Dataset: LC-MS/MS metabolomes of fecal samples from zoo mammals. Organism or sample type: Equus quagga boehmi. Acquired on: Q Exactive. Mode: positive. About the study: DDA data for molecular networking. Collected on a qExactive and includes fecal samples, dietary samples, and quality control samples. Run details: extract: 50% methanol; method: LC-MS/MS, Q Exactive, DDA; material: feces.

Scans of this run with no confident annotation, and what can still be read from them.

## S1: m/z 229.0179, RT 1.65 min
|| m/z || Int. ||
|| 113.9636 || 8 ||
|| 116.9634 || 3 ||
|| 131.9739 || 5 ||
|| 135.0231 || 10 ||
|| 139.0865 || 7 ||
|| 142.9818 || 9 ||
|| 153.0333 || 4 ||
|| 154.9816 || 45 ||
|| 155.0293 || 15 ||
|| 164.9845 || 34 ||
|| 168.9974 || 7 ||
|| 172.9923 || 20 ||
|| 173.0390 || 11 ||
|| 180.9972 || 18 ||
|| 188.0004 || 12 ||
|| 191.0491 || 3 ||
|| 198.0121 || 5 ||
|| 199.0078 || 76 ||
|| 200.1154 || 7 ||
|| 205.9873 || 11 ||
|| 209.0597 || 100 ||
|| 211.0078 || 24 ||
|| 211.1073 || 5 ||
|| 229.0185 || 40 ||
Mass differences fit H2O to 211.0078, CH2O to 199.0078.

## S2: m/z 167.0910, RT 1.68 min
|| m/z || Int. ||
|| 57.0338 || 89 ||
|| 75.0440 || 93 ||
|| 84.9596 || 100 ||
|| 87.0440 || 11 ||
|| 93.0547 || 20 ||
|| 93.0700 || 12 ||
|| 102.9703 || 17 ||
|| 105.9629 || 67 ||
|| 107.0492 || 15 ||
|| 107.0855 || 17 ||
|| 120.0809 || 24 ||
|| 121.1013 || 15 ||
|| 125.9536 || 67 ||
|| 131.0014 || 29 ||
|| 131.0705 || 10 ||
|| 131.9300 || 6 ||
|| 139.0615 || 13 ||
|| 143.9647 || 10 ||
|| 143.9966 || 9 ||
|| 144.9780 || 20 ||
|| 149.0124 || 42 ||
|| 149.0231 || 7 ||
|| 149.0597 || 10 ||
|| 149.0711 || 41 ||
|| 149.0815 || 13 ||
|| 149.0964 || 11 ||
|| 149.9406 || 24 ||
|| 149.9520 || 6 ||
Mass differences fit H2O to 149.0815, C2H4 to 139.0615, 2 H2O to 131.0705. Small ions: 139.0615 C5H7N4O+, 93.0547 C3H9O3+, 75.0440 C3H7O2+.

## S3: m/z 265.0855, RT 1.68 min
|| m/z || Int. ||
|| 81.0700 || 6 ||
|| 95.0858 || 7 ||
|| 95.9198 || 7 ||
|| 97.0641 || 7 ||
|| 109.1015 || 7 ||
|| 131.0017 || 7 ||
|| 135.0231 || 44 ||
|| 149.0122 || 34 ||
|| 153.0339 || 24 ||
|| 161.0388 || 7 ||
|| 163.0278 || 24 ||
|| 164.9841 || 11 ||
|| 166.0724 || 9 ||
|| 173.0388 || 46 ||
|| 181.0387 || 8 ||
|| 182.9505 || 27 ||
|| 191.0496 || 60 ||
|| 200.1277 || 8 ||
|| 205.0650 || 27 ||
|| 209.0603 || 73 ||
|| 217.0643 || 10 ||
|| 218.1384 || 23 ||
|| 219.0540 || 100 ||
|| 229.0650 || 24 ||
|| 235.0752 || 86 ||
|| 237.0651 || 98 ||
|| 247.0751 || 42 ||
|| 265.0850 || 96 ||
Probably not a sample metabolite as such: calcium adduct ion, CaC12H16N3Na+.

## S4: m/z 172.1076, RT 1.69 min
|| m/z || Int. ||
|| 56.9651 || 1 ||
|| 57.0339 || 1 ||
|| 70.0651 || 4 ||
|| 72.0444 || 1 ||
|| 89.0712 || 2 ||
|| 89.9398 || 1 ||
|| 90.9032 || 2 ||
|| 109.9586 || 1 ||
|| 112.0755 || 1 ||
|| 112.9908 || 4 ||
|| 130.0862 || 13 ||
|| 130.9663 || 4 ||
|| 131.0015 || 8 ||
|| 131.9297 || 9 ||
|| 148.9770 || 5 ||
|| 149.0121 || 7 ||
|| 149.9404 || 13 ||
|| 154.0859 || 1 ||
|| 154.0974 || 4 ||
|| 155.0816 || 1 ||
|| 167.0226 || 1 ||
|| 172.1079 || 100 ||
The ion is C7H14N3O2+. This scan alone may not settle the call.

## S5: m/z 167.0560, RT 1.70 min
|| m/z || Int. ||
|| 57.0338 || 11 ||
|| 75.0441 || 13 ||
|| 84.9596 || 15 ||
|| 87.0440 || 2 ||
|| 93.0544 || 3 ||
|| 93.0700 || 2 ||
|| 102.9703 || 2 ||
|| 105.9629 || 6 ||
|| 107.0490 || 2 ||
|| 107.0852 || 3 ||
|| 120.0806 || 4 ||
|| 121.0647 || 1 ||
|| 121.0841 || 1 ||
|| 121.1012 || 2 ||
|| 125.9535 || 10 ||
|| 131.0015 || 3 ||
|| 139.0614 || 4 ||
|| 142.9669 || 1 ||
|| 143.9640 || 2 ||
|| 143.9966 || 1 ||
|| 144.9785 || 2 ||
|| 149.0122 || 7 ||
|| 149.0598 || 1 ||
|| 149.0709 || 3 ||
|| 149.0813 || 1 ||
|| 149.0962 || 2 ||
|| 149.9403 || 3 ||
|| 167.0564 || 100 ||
Best ion formula, uncertain: C6H7N4O2+. This spectrum alone may not be enough to confirm it.

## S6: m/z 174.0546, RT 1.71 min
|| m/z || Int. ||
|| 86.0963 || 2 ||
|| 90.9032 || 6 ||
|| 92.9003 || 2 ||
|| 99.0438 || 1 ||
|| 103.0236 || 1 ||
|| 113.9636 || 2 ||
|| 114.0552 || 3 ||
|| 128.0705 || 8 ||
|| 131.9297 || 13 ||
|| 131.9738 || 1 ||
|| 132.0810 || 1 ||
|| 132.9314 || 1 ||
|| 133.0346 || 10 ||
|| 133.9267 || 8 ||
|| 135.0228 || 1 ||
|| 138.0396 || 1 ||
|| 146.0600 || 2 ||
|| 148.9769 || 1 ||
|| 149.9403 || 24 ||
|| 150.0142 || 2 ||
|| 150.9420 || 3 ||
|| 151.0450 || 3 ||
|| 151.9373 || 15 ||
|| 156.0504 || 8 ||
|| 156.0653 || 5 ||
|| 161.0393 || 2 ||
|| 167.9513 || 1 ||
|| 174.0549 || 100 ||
No annotation.

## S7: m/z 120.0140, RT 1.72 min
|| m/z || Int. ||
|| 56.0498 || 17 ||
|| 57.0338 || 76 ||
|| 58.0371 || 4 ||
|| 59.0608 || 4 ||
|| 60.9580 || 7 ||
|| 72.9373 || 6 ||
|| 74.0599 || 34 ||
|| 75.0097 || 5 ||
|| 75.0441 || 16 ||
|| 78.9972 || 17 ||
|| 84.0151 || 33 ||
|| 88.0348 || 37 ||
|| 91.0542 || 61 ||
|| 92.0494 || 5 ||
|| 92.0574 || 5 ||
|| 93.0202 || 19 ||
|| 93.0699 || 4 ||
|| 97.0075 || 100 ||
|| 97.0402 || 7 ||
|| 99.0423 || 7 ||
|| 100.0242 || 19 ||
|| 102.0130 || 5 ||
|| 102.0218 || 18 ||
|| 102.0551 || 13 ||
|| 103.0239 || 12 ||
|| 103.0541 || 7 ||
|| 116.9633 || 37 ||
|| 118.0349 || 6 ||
Unknown.

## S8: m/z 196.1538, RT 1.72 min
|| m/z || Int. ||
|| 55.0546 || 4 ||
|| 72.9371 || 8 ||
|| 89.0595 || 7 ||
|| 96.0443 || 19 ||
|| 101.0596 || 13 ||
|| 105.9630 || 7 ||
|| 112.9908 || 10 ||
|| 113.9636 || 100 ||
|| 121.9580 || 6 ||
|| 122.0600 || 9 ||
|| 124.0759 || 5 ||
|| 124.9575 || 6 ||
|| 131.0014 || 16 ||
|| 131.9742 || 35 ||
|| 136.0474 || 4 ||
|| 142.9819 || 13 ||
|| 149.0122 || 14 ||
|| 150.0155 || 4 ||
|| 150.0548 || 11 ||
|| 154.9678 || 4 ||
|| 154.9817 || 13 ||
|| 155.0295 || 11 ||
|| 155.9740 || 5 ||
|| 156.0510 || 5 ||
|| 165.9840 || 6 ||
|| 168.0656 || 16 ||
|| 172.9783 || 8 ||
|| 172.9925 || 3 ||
Best ion formula, uncertain: C8H22NO4+. This spectrum alone may not be enough to confirm it. Some main peaks are unassigned, so the spectrum may be mixed.

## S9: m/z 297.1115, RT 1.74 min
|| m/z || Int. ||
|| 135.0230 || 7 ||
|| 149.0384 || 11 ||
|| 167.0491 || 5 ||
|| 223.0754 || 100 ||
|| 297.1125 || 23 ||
Ranked ion formulas (unconfirmed): C18H17O4+ (score 0.85, explains 75%). Under C18H17O4+: fragments: 223.0754 C15H11O2+, 167.0491 C12H7O+.

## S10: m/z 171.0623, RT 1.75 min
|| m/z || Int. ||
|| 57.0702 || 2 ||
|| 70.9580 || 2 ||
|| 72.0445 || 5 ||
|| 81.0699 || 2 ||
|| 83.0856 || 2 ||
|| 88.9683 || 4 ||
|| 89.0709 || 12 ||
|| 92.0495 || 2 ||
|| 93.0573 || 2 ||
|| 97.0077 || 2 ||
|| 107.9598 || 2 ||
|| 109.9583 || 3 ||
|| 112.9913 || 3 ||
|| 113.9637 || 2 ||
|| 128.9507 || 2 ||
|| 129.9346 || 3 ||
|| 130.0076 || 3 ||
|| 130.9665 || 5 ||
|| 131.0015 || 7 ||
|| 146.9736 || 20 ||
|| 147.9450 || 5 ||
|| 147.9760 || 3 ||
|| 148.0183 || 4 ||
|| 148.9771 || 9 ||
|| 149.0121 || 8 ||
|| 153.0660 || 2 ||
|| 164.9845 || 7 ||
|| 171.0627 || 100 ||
The ion is C6H12NaO4+. Another ion of the same compound would help confirm this.

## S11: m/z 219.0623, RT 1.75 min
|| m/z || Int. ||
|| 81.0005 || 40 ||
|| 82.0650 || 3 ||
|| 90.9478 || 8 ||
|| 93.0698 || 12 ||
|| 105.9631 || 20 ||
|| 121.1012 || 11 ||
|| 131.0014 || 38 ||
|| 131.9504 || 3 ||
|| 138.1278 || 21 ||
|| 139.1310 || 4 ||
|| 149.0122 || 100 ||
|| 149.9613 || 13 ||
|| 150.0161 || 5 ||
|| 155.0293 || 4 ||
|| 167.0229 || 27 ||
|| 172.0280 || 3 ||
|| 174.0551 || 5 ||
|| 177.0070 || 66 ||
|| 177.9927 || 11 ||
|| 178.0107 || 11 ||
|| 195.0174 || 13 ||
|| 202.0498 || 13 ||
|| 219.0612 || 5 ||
Small ions: 93.0698 C7H9+.

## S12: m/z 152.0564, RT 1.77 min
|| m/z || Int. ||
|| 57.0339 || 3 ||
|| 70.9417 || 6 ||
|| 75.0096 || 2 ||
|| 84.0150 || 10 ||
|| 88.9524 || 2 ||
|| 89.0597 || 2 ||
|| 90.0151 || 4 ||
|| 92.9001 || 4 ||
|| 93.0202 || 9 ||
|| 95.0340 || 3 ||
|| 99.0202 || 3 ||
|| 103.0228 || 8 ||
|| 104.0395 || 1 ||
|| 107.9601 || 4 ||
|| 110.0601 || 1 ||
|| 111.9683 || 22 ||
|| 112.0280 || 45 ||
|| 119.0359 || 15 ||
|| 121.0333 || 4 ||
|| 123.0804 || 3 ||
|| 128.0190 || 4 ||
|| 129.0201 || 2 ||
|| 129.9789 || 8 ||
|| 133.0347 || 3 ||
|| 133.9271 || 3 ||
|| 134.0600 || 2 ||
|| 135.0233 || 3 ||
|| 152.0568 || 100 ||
Reads as inorganic or metal-containing ion. This scan alone may not settle the call.

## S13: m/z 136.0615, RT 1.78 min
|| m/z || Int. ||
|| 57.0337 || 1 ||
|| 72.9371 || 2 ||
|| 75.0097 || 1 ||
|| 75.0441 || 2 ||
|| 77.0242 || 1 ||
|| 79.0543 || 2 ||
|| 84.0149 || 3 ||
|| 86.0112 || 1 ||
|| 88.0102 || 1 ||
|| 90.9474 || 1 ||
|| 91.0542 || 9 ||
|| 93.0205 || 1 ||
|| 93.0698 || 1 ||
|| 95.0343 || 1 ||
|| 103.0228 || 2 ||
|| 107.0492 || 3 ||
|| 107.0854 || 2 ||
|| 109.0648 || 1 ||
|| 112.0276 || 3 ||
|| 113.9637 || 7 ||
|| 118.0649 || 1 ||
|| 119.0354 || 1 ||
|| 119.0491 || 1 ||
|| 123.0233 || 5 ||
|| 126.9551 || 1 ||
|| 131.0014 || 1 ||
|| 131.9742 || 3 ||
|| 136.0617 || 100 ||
Best ion formula, uncertain: C5H6N5+.

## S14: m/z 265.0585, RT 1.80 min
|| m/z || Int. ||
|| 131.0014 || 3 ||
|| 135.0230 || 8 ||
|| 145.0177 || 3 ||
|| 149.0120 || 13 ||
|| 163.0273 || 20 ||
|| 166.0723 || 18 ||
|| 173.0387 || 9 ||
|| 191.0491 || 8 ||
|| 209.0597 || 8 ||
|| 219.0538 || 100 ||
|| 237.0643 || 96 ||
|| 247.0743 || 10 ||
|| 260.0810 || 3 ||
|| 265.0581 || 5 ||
Probably not a sample metabolite as such: calcium adduct ion, CaC8H17O7+.

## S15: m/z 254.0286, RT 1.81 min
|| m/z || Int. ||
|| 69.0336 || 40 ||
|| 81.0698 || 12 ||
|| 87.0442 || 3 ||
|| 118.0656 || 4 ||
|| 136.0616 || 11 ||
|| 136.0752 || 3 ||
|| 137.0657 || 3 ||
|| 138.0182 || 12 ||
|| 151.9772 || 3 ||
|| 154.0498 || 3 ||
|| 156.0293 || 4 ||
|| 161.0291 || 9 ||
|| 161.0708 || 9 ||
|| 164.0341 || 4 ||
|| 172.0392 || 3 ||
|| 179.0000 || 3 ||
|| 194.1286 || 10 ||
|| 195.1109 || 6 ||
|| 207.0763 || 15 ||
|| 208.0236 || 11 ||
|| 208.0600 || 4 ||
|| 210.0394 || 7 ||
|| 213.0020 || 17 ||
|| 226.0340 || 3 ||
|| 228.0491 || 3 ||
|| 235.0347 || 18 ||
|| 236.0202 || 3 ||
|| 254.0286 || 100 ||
Mass differences fit CO2 to 210.0394, CH2O2 to 208.0236. Small ions: 156.0293 C6H6NO4+, 154.0498 C7H8NO3+, 87.0442 C4H7O2+, 69.0336 C4H5O+.

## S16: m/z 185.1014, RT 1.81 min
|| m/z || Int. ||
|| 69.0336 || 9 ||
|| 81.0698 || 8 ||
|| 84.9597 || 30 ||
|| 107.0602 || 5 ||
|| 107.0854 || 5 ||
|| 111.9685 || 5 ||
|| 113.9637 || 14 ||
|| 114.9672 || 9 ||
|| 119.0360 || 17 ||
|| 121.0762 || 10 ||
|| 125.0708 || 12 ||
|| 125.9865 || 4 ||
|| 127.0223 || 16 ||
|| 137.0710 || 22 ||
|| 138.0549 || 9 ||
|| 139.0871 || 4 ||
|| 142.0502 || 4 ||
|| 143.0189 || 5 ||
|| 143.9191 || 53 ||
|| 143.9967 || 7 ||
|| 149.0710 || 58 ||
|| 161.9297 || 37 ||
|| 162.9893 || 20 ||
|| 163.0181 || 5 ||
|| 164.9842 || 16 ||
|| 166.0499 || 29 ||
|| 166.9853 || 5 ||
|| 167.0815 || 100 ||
Small ions: 138.0549 C7H8NO2+, 137.0710 C7H9N2O+, 125.0708 C6H9N2O+, 69.0336 C4H5O+.

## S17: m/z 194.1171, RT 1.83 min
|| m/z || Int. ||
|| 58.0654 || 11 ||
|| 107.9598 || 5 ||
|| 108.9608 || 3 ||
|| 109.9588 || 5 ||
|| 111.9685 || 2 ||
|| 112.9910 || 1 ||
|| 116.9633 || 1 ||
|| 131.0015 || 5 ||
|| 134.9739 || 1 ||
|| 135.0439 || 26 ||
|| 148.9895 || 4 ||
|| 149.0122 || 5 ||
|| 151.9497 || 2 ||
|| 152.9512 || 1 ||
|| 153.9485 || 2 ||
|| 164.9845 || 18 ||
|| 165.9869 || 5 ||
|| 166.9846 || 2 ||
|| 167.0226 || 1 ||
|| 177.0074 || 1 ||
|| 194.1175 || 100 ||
Best ion formula, uncertain: C11H16NO2+.

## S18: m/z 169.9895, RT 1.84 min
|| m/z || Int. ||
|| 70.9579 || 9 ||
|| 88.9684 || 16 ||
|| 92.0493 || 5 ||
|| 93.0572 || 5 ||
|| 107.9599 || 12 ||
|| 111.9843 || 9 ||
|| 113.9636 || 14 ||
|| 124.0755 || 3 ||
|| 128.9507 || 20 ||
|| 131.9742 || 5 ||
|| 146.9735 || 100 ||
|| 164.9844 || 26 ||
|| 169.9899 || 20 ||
Reads as inorganic or metal-containing ion.

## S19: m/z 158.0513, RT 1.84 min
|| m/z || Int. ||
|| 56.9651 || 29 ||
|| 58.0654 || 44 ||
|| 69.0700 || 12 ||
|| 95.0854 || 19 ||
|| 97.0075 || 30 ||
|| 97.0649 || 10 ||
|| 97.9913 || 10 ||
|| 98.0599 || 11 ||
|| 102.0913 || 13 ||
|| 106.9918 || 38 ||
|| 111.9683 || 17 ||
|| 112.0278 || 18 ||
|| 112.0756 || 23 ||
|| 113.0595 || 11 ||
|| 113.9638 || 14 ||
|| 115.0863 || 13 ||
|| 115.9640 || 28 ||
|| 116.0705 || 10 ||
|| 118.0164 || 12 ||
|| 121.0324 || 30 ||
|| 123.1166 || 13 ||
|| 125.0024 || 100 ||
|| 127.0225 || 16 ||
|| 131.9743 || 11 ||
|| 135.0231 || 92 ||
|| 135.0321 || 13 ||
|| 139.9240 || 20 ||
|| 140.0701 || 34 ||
Small ions: 112.0756 C6H10NO+, 98.0599 C5H8NO+, 97.0649 C6H9O+.
